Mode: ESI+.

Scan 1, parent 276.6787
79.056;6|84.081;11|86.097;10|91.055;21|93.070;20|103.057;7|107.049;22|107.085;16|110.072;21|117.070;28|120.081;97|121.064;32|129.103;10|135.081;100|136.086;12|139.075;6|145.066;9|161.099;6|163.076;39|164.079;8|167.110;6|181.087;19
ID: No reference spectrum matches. No formula scored well. RT 168 s.

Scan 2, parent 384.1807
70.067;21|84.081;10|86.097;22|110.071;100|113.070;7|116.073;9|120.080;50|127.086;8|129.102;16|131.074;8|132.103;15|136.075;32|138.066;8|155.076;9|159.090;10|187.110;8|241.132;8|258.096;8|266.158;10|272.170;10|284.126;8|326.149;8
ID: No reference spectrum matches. No formula scored well. Low-mass fragments fit 138.066 C6H8N3O+, 129.102 C6H13N2O+, 120.080 C8H10N+, 110.071 C5H8N3+, 86.097 C5H12N+, 84.081 C5H10N+. RT 173 s.

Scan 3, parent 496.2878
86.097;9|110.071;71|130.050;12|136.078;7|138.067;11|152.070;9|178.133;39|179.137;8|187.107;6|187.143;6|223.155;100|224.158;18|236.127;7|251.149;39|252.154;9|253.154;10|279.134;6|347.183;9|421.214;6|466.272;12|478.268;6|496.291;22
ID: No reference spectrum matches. No formula scored well. Low-mass fragments fit 130.050 C5H8NO3+, 110.071 C5H8N3+, 86.097 C5H12N+. RT 177 s.

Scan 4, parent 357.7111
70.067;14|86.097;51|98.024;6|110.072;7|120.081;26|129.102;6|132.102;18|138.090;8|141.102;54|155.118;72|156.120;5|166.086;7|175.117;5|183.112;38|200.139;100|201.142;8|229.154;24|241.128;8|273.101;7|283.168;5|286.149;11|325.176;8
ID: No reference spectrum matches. No formula scored well. Low-mass fragments fit 155.118 C8H15N2O+, 132.102 C6H14NO2+, 129.102 C6H13N2O+, 120.081 C8H10N+, 98.024 C4H4NO2+. RT 178 s.

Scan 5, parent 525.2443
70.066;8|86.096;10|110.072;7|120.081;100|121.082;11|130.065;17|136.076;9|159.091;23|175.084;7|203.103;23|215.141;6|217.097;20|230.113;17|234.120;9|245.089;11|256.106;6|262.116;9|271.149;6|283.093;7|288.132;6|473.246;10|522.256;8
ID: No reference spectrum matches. No formula scored well. Low-mass fragments fit 159.091 C10H11N2+, 130.065 C9H8N+, 120.081 C8H10N+, 86.096 C5H12N+. RT 184 s.

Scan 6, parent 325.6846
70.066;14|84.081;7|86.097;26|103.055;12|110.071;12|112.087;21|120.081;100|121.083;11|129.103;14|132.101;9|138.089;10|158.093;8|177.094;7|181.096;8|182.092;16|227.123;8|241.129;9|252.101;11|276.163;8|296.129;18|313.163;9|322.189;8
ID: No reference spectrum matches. No formula scored well. Low-mass fragments fit 112.087 C5H10N3+, 110.071 C5H8N3+, 84.081 C5H10N+. RT 188 s.

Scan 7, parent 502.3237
86.098;20|110.070;8 C5H8N3+|129.102;16 C6H13N2O+|136.075;14 C8H10NO+|143.116;32|157.103;10|169.133;13 C9H17N2O+|171.112;49 C8H15N2O2+|181.097;10 C9H13N2O2+|185.164;23 C10H21N2O+|186.126;15|195.075;9|201.123;11 C9H17N2O3+|211.156;46 C10H19N4O+|230.141;10|233.147;10|239.147;14|244.166;8 C11H22N3O3+|270.182;25|370.243;11 C17H32N5O4+ loss of C6H12O3|387.270;20|500.357;100
ID: Likely formula C23H43N5O7 ([M+H]+, ion C23H44N5O7+). Likely class: Carboxylic acids and derivatives. A better scan would help confirm this. RT 188 s.

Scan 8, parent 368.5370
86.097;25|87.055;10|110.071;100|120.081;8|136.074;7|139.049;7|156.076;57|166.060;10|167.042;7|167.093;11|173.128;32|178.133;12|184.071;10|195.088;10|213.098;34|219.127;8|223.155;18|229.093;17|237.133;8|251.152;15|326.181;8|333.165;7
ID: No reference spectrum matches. No formula scored well. Low-mass fragments fit 156.076 C6H10N3O2+, 139.049 C6H7N2O2+, 120.081 C8H10N+, 110.071 C5H8N3+, 87.055 C3H7N2O+, 86.097 C5H12N+. RT 189 s.

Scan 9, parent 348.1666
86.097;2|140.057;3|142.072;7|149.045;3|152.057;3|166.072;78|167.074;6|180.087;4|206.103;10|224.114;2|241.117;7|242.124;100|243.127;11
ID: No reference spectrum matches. Ranked ion formulas (unconfirmed): C16H22N5O4+, score 0.47. Low-mass fragments fit 166.072 C6H8N5O+. RT 189 s.

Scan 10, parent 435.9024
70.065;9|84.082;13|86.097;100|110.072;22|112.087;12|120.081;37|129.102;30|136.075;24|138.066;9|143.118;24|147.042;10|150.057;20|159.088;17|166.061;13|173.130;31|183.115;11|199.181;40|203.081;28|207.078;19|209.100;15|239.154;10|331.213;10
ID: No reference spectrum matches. No formula scored well. Low-mass fragments fit 143.118 C7H15N2O+, 138.066 C6H8N3O+, 129.102 C6H13N2O+, 120.081 C8H10N+, 70.065 C4H8N+. RT 189 s.

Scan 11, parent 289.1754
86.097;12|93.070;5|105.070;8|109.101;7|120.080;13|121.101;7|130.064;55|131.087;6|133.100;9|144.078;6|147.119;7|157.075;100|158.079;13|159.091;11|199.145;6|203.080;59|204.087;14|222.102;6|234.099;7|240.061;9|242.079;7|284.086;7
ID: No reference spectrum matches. No formula scored well. Low-mass fragments fit 121.101 C9H13+, 109.101 C8H13+, 105.070 C8H9+, 93.070 C7H9+. RT 193 s.

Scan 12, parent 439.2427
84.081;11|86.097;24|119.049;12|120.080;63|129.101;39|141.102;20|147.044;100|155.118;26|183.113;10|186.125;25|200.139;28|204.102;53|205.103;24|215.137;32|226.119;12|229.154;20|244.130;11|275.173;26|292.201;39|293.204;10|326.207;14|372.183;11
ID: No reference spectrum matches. No formula scored well. Low-mass fragments fit 155.118 C8H15N2O+, 141.102 C7H13N2O+, 120.080 C8H10N+, 84.081 C5H10N+. RT 199 s.

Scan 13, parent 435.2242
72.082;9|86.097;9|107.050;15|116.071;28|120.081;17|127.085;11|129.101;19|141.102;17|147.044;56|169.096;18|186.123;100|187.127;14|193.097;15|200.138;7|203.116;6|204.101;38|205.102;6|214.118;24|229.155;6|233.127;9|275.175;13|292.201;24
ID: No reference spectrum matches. No formula scored well. Low-mass fragments fit 141.102 C7H13N2O+, 120.081 C8H10N+, 116.071 C5H10NO2+, 86.097 C5H12N+. RT 199 s.

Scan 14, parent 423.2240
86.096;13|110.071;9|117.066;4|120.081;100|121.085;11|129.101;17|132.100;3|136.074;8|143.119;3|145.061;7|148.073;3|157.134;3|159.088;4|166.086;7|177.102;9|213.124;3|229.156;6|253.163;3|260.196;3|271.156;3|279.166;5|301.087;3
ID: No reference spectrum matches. No formula scored well. Low-mass fragments fit 120.081 C8H10N+, 86.096 C5H12N+. RT 201 s.

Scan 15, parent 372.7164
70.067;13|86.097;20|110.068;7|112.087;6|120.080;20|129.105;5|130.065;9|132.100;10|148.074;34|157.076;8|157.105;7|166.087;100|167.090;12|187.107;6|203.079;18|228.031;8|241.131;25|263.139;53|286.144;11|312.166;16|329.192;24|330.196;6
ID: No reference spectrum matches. No formula scored well. Low-mass fragments fit 157.076 C10H9N2+, 130.065 C9H8N+. RT 201 s.

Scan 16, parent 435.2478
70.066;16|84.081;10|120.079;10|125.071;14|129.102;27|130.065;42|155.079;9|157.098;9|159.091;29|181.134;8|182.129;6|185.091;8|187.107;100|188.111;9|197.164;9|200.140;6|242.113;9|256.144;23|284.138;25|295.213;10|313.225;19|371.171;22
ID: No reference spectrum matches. No formula scored well. Low-mass fragments fit 159.091 C10H11N2+, 130.065 C9H8N+, 129.102 C6H13N2O+, 125.071 C6H9N2O+, 84.081 C5H10N+. RT 204 s.

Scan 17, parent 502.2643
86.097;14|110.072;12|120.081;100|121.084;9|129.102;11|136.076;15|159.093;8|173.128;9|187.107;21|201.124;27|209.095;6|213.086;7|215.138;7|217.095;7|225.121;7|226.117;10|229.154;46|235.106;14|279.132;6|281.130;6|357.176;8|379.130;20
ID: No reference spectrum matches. No formula scored well. Low-mass fragments fit 136.076 C8H10NO+, 120.081 C8H10N+. RT 207 s.

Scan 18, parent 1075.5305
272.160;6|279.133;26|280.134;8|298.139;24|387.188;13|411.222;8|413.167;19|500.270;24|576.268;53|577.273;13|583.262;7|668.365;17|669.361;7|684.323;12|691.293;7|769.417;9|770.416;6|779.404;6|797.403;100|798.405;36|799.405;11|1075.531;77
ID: Tentative composition C50H79N10O12S2+. Another ion of the same compound would help confirm this. RT 207 s.

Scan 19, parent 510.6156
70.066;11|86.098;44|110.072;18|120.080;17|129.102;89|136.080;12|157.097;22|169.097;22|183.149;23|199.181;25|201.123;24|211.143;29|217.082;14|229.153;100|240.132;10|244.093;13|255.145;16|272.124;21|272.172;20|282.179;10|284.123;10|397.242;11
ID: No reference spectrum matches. No formula scored well. Low-mass fragments fit 157.097 C7H13N2O2+, 120.080 C8H10N+. RT 209 s.

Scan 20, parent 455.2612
86.097;31 C5H12N+|87.054;7|110.071;62 C5H8N3+|120.081;8 C8H10N+|128.107;13 C7H14NO+|136.075;9 C8H10NO+|159.092;8 C10H11N2+|166.061;9 C7H8N3O2+|173.128;100 C8H17N2O2+|174.131;10|184.070;8|201.122;13|212.065;10 C8H10N3O4+|215.139;13 C10H19N2O3+|223.154;21|229.092;40 C8H13N4O4+|237.131;9 C6H17N6O4+|251.151;12 C12H19N4O2+|328.161;16 C13H22N5O5+ loss of C7H13NO|351.173;10|382.244;17 C18H32N5O4+ loss of C2H3NO2|420.206;9
ID: Tentative composition C20H35N6O6+. Likely class: Polypeptides. RT 210 s.

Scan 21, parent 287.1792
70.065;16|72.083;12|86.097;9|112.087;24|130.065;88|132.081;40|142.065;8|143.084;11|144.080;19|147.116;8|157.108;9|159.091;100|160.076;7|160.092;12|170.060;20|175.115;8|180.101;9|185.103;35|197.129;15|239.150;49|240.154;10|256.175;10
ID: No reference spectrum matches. No formula scored well. Low-mass fragments fit 86.097 C5H12N+, 70.065 C4H8N+. RT 212 s.

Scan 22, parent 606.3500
70.067;5|86.097;6|136.077;4|159.093;7|172.115;7|187.144;45 C9H19N2O2+|188.146;4|213.086;4 C9H13N2O4+|215.138;37|217.138;15|227.141;7|229.152;7|255.143;5 C10H23O7+|256.141;4 C10H18N5O3+|279.133;100 C14H19N2O4+|280.136;17|302.154;5|359.159;18 C19H23N2O5+|360.166;4|361.173;7|392.214;5 C15H30N5O7+|491.268;4
ID: Likely formula C30H47N5O8 ([M+H]+, ion C30H48N5O8+). Likely class: Polypeptides. RT 218 s.

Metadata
Organism or sample type: Mus musculus
MS platform: impact
Study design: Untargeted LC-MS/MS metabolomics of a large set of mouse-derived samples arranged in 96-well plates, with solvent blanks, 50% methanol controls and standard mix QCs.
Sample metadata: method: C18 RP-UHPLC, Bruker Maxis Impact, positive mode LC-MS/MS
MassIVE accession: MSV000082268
